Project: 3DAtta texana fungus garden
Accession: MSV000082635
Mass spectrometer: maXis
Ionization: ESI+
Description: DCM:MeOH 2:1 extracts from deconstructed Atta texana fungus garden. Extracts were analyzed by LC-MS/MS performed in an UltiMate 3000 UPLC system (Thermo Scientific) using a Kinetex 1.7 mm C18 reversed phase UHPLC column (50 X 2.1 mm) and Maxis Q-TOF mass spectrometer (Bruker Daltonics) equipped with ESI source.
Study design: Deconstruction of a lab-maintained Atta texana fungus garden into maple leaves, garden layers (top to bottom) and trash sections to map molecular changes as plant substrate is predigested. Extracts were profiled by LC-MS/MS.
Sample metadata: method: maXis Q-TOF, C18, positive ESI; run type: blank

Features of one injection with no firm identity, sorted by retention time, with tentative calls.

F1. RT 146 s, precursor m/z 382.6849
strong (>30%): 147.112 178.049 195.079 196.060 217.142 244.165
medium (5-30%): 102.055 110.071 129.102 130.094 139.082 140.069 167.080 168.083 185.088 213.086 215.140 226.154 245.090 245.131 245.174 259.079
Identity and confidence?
Low-mass fragments fit 147.112 C6H15N2O2+, 102.055 C4H8NO2+. No formula scored well. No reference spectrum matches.

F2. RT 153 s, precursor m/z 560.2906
strong (>30%): 217.117 231.098 [C9H15N2O5+]
medium (5-30%): 181.095 189.069 [C15H9+] 203.104 [C11H13N3O+•] 204.116 218.116 233.108 [C16H13N2+] 277.094 281.123 283.150 [C10H23N2O7+] 322.950 381.112 477.067
weak (<5%): 167.074 189.050 [C6H9N2O5+] 193.000 201.836 225.115 232.104 289.939 463.956
What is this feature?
C24H42N5O10+; most likely C24H41N5O10 as [M+H]+. No structure assigned. Class: Polypeptides. A better scan would help confirm this.
Chance of each structure for C24H41N5O10 [M+H]+: CCC(C)C(NC(=O)C(CCC(=O)O)NC(=O)C(N)C(C)O)C(=O)N1CCCC1C(=O)NC(C(=O)O)C(C)O (in silico) 10%; CC(C)CC(NC(=O)C(CCC(=O)O)NC(=O)C(N)C(C)O)C(=O)N1CCCC1C(=O)NC(C(=O)O)C(C)O (in silico) 6%; something else 84%

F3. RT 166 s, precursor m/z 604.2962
strong (>30%): 136.073 169.133 [C9H17N2O+] 197.128 [C10H17N2O2+] 227.101 [C10H15N2O4+] 233.126 245.115 [C13H15N3O2+•] 261.121 326.170 [C15H24N3O5+] 489.236 604.296 [C29H42N5O9+ (precursor)]
medium (5-30%): 116.070 [C5H10NO2+] 137.076 170.134 229.116 [C8H15N5O3+•] 242.093 [C13H12N3O2+] 262.130 [C12H16N5O2+] 327.175 342.179 360.189 441.235 [C20H33N4O7+] 490.234 [C28H32N3O5+] 508.239 [C23H34N5O8+ (C6H8O lost)]
Best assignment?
Likely beta-casochemotide-1, CC(C)C(NC(=O)C1CCCN1C(=O)C(N)Cc1ccc(O)cc1)C(=O)NC(CCC(=O)O)C(=O)N1CCCC1C(=O)O or a close isomer (C29H41N5O9, [M+H]+). Class: Polypeptides.
Chance of each structure for C29H41N5O9 [M+H]+: beta-casochemotide-1, CC(C)C(NC(=O)C1CCCN1C(=O)C(N)Cc1ccc(O)cc1)C(=O)NC(CCC(=O)O)C(=O)N1CCCC1C(=O)O 71%; something else 29%

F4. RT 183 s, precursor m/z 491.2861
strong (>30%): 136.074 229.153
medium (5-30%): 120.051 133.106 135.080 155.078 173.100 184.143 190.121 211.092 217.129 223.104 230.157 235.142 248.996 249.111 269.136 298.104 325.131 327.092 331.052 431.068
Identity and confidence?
Ion formula probably C25H39N4O6+.

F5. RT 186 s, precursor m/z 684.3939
strong (>30%): 230.114 243.136 356.217
medium (5-30%): 185.166 213.082 [C4H13N4O6+] 215.139 [C10H19N2O3+] 231.118 244.139 329.185 [C19H25N2O3+] 357.219 455.283 541.042 622.032 623.030
weak (<5%): 118.092 212.104 [C9H14N3O3+] 216.146 461.972 540.008 682.327
What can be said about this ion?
C31H54N7O10+; most likely C31H53N7O10 as [M+H]+. No structure assigned. Class: Carboxylic acids and derivatives.

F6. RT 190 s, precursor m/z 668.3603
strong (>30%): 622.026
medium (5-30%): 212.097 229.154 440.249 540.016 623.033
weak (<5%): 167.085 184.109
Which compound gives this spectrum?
C30H50N7O10+; most likely C30H49N7O10 as [M+H]+. No structure assigned. Some main peaks are unassigned, so the spectrum may be mixed.

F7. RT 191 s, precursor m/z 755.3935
strong (>30%): 212.102 [C9H14N3O3+] 229.154 [C11H21N2O3+] 440.249
medium (5-30%): 161.014 184.107 [C8H14N3O2+] 230.187 [C11H24N3O2+] 244.127 246.131 [C7H16N7O3+] 307.172 [C10H23N6O5+] 316.154 327.160 343.198 350.897 355.158 397.129 411.251 441.255 453.076 [C18H17N2O12+] 491.595 527.257 622.040 747.941
What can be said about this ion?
C33H55N8O12+; most likely C33H54N8O12 as [M+H]+. No structure assigned. A better scan would help confirm this.

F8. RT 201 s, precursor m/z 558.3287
strong (>30%): 263.139 [C14H19N2O3+] 360.191 [C19H26N3O4+]
medium (5-30%): 195.112 264.143 361.191 386.701
weak (<5%): 168.139 [C10H18NO+] 248.122 263.050 319.100 387.696 395.129 400.959 488.234
Which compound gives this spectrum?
Ion formula probably C29H44N5O6+.

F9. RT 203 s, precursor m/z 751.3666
strong (>30%): 197.124 [C5H17N4O4+] 233.126 261.123 [C14H17N2O3+] 263.137 326.172 327.175 360.187 461.239 489.232 490.233 [C28H32N3O5+] 751.361 [C38H51N6O10+ (precursor)]
medium (5-30%): 129.053 166.083 [C4H12N3O4+] 169.136 198.132 209.094 [C13H11N3+•] 264.144 298.182 374.174 392.179 588.312 [C32H46NO9+] 622.036
Which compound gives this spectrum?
[M+H]+ of C38H50N6O10; a weak lead is CC(C)C(NC(=O)C1CCCN1C(=O)C(N)Cc1ccc(O)cc1)C(=O)NC(CCC(=O)O)C(=O)N1CCCC1C(=O)NC(Cc1ccccc1)C(=O)O or something close to it.
Chance of each structure for C38H50N6O10 [M+H]+: CC(C)C(NC(=O)C1CCCN1C(=O)C(N)Cc1ccc(O)cc1)C(=O)NC(CCC(=O)O)C(=O)N1CCCC1C(=O)NC(Cc1ccccc1)C(=O)O 51%; CC(C)C(NC(=O)C(N)Cc1ccc(O)cc1)C(=O)N1CCCC1C(=O)NC(CCC(=O)O)C(=O)N1CCCC1C(=O)NC(Cc1ccccc1)C(=O)O 11%; something else 38%

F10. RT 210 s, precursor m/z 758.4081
strong (>30%): 344.183
medium (5-30%): 115.088 138.068 143.117 [C7H15N2O+] 169.096 [C8H13N2O2+] 193.022 199.107 [C9H15N2O3+] 217.142 227.103 245.123 268.163 299.088 340.160 345.191 415.238 570.289 588.308 [C34H42N3O6+] 589.301 [C32H45O10+] 616.168 622.031 659.333 758.405 [C37H56N7O10+ (precursor)]
Best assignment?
C37H56N7O10+; most likely C37H55N7O10 as [M+H]+. No structure assigned. A better scan would help confirm this.
Chance of each structure for C37H55N7O10 [M+H]+: CC(NC(=O)C(N)C(C)C)C(=O)N1CCCC1C(=O)NC(Cc1ccccc1)C(=O)N1CCCC1C(=O)NC(CCC(=O)O)C(=O)NC(C(=O)O)C(C)C (in silico) 16%; something else 84%

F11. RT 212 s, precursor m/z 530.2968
strong (>30%): 155.080 [C5H9N5O+•] 229.156 [C11H21N2O3+]
medium (5-30%): 120.080 [C8H10N+] 127.087 [C6H11N2O+] 136.038 [C7H6NO2+] 151.087 [C8H11N2O+] 153.975 187.067 215.139 [C10H19N2O3+] 230.159 232.061 237.079 247.137 250.937 257.106 [C18H13N2+] 287.078 [C13H11N4O4+] 289.180 [C18H25O3+] 307.150 314.120 355.053 397.218 453.505
Best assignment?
Ion formula probably C27H40N5O6+.
Chance of each structure for C27H39N5O6 [M+H]+: CCC(C)C(NC(=O)C1CCCN1C(=O)C(Cc1ccccc1)NC(=O)C1CCCN1C(=O)CN)C(=O)O 18%; CC(C)CC(NC(=O)C1CCCN1C(=O)C(Cc1ccccc1)NC(=O)C1CCCN1C(=O)CN)C(=O)O 4%; CC=C(NC(=O)C(C)N)C(=O)NC(Cc1ccccc1)C(=O)N1CCCC1C(=O)NC(CC(C)C)C(=O)O (in silico) 3%; something else 75%

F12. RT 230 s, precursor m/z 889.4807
strong (>30%): 229.154 [C11H21N2O3+] 383.227 627.353
medium (5-30%): 230.157 245.129 [C14H17N2O2+] 265.142 269.164 [C17H21N2O+] 286.179 [C18H24NO2+] 287.189 352.889 360.192 365.223 [C23H29N2O2+] 384.238 399.198 530.310 607.077 627.294 629.355 644.032 770.986 790.429 889.484 [C46H65N8O10+ (precursor)]
Best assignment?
Ion formula probably C46H65N8O10+. Class: Carboxylic acids and derivatives.

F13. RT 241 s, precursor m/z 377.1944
strong (>30%): 135.080 [C9H11O+] 209.114
medium (5-30%): 129.072 136.080 153.029 161.098 171.117 [C13H15+] 174.092 189.015 193.033 193.118 210.124 [C12H18O3+•] 244.023 245.071 254.927 257.069 263.036 263.056 [C13H11O6+] 277.127 296.086 315.169 323.223
Best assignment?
Likely Bisphenol A bis(2,3-dihydroxypropyl) ether, CC(C)(c1ccc(OCC(O)CO)cc1)c1ccc(OCC(O)CO)cc1 (C21H28O6, [M+H]+). Class: Benzene and substituted derivatives.
Chance of each structure for C21H28O6 [M+H]+: Bisphenol A bis(2,3-dihydroxypropyl) ether, CC(C)(c1ccc(OCC(O)CO)cc1)c1ccc(OCC(O)CO)cc1 83%; CC(C)(c1ccc(OCCOCO)cc1)c1ccc(OCCOCO)cc1 3%; something else 14%

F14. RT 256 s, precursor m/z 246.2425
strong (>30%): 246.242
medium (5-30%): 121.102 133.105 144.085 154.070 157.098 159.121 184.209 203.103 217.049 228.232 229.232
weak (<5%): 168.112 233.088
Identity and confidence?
Ion formula probably C14H32NO2+.

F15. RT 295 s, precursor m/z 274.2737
strong (>30%): 274.273 [C16H36NO2+ (precursor)]
medium (5-30%): 256.263 [C16H34NO+ (H2O lost)] 257.268
weak (<5%): 95.096 102.091 [C5H12NO+] 106.085 111.115 123.119 139.898 142.018 147.081 173.136 192.112 194.953 198.228 202.234 212.241 215.176 230.246 [C14H32NO+ (C2H4O lost)] 232.250 256.231 269.069
Identity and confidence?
C16H36NO2+; most likely C16H35NO2 as [M+H]+. No structure assigned.
Chance of each structure: Palmitic acid, CCCCCCCCCCCCCCCC(=O)O as [M+NH4]+ 9%; Lauryldiethanolamine, CCCCCCCCCCCCN(CCO)CCO as [M+H]+ 7%; something else 84%

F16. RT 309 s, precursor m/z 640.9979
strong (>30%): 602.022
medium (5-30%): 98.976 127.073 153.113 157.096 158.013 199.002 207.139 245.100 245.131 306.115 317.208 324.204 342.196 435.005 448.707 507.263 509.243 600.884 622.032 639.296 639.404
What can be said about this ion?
Low-mass fragments fit 153.113 C7H13N4+. No formula scored well. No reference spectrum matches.

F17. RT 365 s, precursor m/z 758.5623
strong (>30%): 184.073 [C5H15NO4P+]
medium (5-30%): 229.122 [C15H17O2+] 245.144 573.493 575.501 [C37H67O4+] 576.506
weak (<5%): 239.233 350.264 574.484 [C36H64NO4+] 756.452 756.498 758.566 [C42H81NO8P+ (precursor)]
Identity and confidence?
Probably PC 34:2, C42H80NO8P, as [M+H]+.

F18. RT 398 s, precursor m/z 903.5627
strong (>30%): 565.239 625.269 [C35H37N4O7+] 626.274 903.558 [C55H75N4O7+ (precursor)]
medium (5-30%): 107.089 133.102 [C10H13+] 195.083 281.110 [C8H17N4O7+] 319.176 333.168 503.245 538.266 581.288 [C37H41O6+] 600.515 607.238 608.272 [C36H38N3O6+] 624.251 631.288 [C38H39N4O5+] 821.462 841.464 885.541 886.559 [C55H74N4O6+•]
Identity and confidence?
Ion formula probably C55H75N4O7+. Class: Tetrapyrroles and derivatives.
Chance of each structure for C55H74N4O7 [M+H]+: C=Cc1c(C)c2cc3nc(c4c5nc(cc6[nH]c(cc1[nH]2)c(C)c6CC)C(C)=C5C(=O)OC4(O)C(=O)OC)C(CCC(=O)OCC=C(C)CCCC(C)CCCC(C)CCCC(C)C)C3C 13%; C=Cc1c(C)c2cc3nc(c4c5nc(cc6[nH]c(cc1[nH]2)c(C)c6CC)C(C)=C5C1(O)OOC41C(=O)OC)C(CCC(=O)OCC=C(C)CCCC(C)CCCC(C)CCCC(C)C)C3C 11%; something else 76%

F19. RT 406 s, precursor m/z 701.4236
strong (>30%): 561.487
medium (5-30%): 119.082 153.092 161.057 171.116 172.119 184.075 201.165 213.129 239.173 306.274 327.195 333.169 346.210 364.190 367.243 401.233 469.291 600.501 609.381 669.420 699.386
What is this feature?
Low-mass fragments fit 171.116 C13H15+, 153.092 C9H13O2+. No formula scored well. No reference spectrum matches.

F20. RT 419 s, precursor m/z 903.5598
strong (>30%): 537.247 [C32H33N4O4+] 538.259 [C34H36NO5+] 565.257 [C36H37O6+] 625.267 [C35H37N4O7+] 626.269 903.565 [C55H75N4O7+ (precursor)]
medium (5-30%): 131.032 247.102 [C8H15N4O5+] 503.237 504.242 539.263 547.243 [C31H35N2O7+] 566.250 [C35H36NO6+] 581.270 582.271 606.246 [C37H36NO7+] 607.250 608.255 [C36H36N2O7+•] 627.253 627.288 885.547 [C55H73N4O6+ (H2O lost)] 886.558 [C55H74N4O6+•]
Which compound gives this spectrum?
Ion formula probably C55H75N4O7+. The call may need more than this one scan.
Chance of each structure for C55H74N4O7 [M+H]+: C=Cc1c(C)c2cc3nc(c4c5nc(cc6[nH]c(cc1[nH]2)c(C)c6CC)C(C)=C5C(=O)OC4(O)C(=O)OC)C(CCC(=O)OCC=C(C)CCCC(C)CCCC(C)CCCC(C)C)C3C 10%; something else 90%

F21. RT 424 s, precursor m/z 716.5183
strong (>30%): 573.492 575.502 [C37H67O4+] 576.504
medium (5-30%): 95.085 [C7H11+] 97.103 119.085 [C9H11+] 121.101 [C9H13+] 147.116 [C11H15+] 184.075 [C12H10NO+] 239.236 [C16H31O+] 245.224 263.238 [C18H31O+] 282.275 283.284 306.284 574.490 577.512 599.493 696.647
weak (<5%): 111.083 317.174 [C19H25O4+] 350.274
What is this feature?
Ion formula probably C39H75NO8P+. Class: Glycerophospholipids.

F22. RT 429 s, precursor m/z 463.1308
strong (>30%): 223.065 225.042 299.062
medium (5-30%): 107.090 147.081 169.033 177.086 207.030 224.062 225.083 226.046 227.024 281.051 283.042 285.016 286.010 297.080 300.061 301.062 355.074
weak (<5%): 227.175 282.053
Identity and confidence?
No formula scored well. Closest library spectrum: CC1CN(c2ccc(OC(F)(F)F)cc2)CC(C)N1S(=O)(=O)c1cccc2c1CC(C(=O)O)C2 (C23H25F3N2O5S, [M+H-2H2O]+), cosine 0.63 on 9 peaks; too weak to name it.
